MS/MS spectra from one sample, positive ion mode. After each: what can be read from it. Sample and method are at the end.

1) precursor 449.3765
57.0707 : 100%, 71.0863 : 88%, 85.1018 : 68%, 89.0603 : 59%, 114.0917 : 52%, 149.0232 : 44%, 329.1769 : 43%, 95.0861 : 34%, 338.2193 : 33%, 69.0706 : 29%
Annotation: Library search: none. No confident formula. Small ions: 89.0603 C4H9O2+, 85.1018 C6H13+, 71.0863 C5H11+. RT 33.5 min.

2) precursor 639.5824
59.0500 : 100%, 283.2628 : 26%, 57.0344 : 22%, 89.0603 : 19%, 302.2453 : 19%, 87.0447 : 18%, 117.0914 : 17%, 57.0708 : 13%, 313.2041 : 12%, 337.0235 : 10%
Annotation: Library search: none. No confident formula. Small ions: 89.0603 C4H9O2+, 87.0447 C4H7O2+, 59.0500 C3H7O+. RT 33.5 min.

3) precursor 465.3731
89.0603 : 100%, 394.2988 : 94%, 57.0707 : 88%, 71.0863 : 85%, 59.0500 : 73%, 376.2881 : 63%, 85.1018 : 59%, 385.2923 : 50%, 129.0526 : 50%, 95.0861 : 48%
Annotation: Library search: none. No confident formula. Small ions: 89.0603 C4H9O2+, 71.0863 C5H11+, 59.0500 C3H7O+. RT 33.5 min.

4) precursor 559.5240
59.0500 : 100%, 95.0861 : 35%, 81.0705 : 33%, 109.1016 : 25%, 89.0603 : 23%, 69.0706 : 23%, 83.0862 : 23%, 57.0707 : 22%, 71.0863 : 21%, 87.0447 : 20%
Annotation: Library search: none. No confident formula. Small ions: 95.0861 C7H11+, 81.0705 C6H9+, 59.0500 C3H7O+. RT 33.5 min.

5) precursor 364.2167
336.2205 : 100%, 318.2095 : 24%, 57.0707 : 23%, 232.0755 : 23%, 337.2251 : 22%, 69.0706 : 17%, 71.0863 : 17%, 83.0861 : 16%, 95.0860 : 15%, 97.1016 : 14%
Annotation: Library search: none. No confident formula. Small ions: 71.0863 C5H11+, 69.0706 C5H9+, 57.0707 C4H9+. RT 33.5 min.

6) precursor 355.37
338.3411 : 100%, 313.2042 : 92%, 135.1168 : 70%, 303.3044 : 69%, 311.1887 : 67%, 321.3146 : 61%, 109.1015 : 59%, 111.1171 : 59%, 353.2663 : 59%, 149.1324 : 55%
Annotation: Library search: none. No confident formula. Small ions: 135.1168 C10H15+, 111.1171 C8H15+, 109.1015 C8H13+. RT 33.5 min.

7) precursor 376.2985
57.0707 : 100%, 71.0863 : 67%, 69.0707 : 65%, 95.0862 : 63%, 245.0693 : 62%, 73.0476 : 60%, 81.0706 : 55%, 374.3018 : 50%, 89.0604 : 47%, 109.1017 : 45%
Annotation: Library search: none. No confident formula. Small ions: 71.0863 C5H11+, 69.0707 C5H9+, 57.0707 C4H9+. RT 33.5 min.

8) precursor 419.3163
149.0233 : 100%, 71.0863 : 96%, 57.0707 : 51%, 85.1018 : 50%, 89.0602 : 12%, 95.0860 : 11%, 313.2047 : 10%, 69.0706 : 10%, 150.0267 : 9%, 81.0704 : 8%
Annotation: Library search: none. No confident formula. Small ions: 89.0602 C4H9O2+, 85.1018 C6H13+, 71.0863 C5H11+. RT 33.6 min.

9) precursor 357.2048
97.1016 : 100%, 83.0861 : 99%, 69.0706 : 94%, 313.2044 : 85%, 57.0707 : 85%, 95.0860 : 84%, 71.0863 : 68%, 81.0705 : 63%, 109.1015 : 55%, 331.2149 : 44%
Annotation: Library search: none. No confident formula. Small ions: 97.1016 C7H13+, 83.0861 C6H11+, 69.0706 C5H9+. RT 33.6 min.

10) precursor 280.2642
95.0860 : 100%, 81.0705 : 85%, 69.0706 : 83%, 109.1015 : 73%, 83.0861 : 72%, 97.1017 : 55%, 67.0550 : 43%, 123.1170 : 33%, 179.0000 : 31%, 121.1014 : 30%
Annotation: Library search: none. No confident formula. Small ions: 95.0860 C7H11+, 81.0705 C6H9+, 69.0706 C5H9+. RT 33.6 min.

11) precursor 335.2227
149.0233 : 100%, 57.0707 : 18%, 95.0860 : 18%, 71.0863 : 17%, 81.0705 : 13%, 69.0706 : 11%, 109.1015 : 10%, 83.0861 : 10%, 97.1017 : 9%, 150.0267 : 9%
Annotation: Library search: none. No confident formula. Small ions: 95.0860 C7H11+, 71.0863 C5H11+, 57.0707 C4H9+. RT 33.6 min.

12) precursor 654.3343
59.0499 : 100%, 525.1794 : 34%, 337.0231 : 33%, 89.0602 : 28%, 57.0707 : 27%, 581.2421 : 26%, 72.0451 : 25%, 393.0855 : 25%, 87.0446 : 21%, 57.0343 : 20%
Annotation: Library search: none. No confident formula. Small ions: 89.0602 C4H9O2+, 59.0499 C3H7O+, 57.0707 C4H9+. RT 33.6 min.

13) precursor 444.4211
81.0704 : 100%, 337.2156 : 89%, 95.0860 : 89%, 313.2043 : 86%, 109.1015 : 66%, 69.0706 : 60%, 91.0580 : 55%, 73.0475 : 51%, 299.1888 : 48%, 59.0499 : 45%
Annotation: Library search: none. No confident formula. Small ions: 109.1015 C8H13+, 95.0860 C7H11+, 81.0704 C6H9+. RT 33.6 min.

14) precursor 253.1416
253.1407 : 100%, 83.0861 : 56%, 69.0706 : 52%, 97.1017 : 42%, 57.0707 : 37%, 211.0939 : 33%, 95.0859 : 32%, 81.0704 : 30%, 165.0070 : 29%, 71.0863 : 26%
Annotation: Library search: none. No confident formula. Small ions: 97.1017 C7H13+, 83.0861 C6H11+, 69.0706 C5H9+. RT 33.6 min.

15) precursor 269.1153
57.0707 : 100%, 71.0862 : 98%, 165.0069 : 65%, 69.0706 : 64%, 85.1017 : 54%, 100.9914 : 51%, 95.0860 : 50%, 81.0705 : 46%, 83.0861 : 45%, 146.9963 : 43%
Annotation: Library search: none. No confident formula. Small ions: 71.0862 C5H11+, 69.0706 C5H9+, 57.0707 C4H9+. RT 33.6 min.

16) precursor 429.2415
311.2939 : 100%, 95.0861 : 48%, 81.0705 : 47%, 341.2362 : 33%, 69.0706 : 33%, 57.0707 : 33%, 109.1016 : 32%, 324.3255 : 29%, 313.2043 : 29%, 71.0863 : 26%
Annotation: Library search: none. No confident formula. Small ions: 95.0861 C7H11+, 81.0705 C6H9+, 69.0706 C5H9+. RT 33.6 min.

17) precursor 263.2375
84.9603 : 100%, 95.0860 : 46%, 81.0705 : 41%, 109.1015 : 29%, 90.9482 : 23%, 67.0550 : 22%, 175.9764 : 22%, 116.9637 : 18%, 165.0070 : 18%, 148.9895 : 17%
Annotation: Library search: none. No confident formula. Small ions: 109.1015 C8H13+, 95.0860 C7H11+, 81.0705 C6H9+. RT 33.6 min.

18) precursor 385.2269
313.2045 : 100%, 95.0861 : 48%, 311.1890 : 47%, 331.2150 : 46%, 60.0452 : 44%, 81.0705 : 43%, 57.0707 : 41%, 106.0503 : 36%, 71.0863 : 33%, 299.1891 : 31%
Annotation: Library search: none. No confident formula. Small ions: 95.0861 C7H11+, 81.0705 C6H9+, 60.0452 C2H6NO+. RT 33.6 min.

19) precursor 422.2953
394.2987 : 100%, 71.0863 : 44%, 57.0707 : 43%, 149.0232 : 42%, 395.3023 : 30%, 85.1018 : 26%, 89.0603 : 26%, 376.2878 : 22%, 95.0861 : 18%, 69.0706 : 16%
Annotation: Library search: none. No confident formula. Small ions: 85.1018 C6H13+, 71.0863 C5H11+, 57.0707 C4H9+. RT 33.6 min.

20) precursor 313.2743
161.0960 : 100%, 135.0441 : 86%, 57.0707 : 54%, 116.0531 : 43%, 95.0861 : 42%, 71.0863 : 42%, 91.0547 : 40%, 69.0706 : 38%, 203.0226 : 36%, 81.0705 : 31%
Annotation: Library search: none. No confident formula. Small ions: 95.0861 C7H11+, 71.0863 C5H11+, 57.0707 C4H9+. RT 33.6 min.

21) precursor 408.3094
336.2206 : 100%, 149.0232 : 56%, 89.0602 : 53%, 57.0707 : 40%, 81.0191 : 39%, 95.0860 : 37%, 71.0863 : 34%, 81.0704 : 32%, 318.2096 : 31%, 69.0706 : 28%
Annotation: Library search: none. No confident formula. Small ions: 95.0860 C7H11+, 89.0602 C4H9O2+, 57.0707 C4H9+. RT 33.6 min.

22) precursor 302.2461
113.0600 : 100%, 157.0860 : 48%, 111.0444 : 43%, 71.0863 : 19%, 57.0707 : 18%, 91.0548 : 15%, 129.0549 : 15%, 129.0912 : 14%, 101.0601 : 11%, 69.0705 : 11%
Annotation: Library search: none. No confident formula. Small ions: 113.0600 C6H9O2+, 71.0863 C5H11+, 57.0707 C4H9+. RT 33.6 min.

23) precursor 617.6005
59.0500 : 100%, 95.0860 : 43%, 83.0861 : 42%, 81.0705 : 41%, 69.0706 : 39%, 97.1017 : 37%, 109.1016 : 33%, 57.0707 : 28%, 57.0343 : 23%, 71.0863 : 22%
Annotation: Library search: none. No confident formula. Small ions: 95.0860 C7H11+, 83.0861 C6H11+, 59.0500 C3H7O+. RT 33.6 min.

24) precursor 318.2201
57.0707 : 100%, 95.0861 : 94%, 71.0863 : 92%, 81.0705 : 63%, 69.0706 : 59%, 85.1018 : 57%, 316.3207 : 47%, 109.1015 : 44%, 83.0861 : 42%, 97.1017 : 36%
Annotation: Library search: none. No confident formula. Small ions: 95.0861 C7H11+, 71.0863 C5H11+, 57.0707 C4H9+. RT 33.6 min.

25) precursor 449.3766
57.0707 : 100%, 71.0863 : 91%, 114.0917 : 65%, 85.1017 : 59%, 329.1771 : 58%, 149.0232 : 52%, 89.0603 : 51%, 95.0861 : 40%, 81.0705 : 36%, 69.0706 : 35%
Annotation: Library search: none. No confident formula. Small ions: 114.0917 C6H12NO+, 71.0863 C5H11+, 57.0707 C4H9+. RT 33.7 min.

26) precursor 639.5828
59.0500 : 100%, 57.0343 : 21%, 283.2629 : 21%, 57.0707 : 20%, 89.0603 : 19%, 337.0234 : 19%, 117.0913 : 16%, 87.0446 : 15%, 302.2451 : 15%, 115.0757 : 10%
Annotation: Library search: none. No confident formula. Small ions: 59.0500 C3H7O+, 57.0707 C4H9+, 57.0343 C3H5O+. RT 33.7 min.

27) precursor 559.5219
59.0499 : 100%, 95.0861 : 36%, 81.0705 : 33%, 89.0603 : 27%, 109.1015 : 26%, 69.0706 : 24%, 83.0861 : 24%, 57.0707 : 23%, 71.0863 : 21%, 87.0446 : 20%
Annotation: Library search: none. No confident formula. Small ions: 95.0861 C7H11+, 81.0705 C6H9+, 59.0499 C3H7O+. RT 33.7 min.

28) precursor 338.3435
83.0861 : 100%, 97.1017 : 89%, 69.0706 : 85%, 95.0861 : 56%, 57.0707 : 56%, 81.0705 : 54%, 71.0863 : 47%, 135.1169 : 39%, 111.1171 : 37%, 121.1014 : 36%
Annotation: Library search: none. No confident formula. Small ions: 97.1017 C7H13+, 83.0861 C6H11+, 69.0706 C5H9+. RT 33.7 min.

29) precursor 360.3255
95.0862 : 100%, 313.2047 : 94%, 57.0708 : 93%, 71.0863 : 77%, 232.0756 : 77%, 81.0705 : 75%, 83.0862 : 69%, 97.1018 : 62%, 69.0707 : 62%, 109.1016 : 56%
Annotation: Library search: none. No confident formula. Small ions: 95.0862 C7H11+, 81.0705 C6H9+, 71.0863 C5H11+. RT 33.7 min.

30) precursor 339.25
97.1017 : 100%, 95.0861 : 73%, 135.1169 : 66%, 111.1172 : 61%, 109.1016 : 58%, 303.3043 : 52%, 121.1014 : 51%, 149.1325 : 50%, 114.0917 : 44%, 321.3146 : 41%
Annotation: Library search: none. No confident formula. Small ions: 135.1169 C10H15+, 97.1017 C7H13+, 95.0861 C7H11+. RT 33.7 min.

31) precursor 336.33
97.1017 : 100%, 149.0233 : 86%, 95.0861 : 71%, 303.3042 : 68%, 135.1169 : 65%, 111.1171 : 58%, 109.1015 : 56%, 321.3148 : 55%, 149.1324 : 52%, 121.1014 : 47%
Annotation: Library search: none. No confident formula. Small ions: 135.1169 C10H15+, 97.1017 C7H13+, 95.0861 C7H11+. RT 33.7 min.

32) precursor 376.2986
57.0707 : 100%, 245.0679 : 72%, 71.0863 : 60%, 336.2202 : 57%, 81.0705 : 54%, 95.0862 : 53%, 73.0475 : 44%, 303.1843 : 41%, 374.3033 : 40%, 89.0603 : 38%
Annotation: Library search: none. No confident formula. Small ions: 81.0705 C6H9+, 71.0863 C5H11+, 57.0707 C4H9+. RT 33.7 min.

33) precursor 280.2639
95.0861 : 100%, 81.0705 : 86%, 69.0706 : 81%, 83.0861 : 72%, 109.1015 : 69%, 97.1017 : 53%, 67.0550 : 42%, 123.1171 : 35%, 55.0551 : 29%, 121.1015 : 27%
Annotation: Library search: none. No confident formula. Small ions: 95.0861 C7H11+, 81.0705 C6H9+, 69.0706 C5H9+. RT 33.7 min.

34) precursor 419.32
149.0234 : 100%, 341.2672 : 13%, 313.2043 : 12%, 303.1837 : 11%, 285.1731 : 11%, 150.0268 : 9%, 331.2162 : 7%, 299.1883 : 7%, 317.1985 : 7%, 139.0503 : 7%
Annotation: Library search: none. No confident formula. Small ions: 139.0503 C6H7N2O2+. RT 33.8 min.

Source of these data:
Organism: Theonella swinhoei
MS platform: Q Exactive
Preparation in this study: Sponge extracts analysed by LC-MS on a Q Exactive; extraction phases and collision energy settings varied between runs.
Data set: Theonella swinhoei (white chemotype)
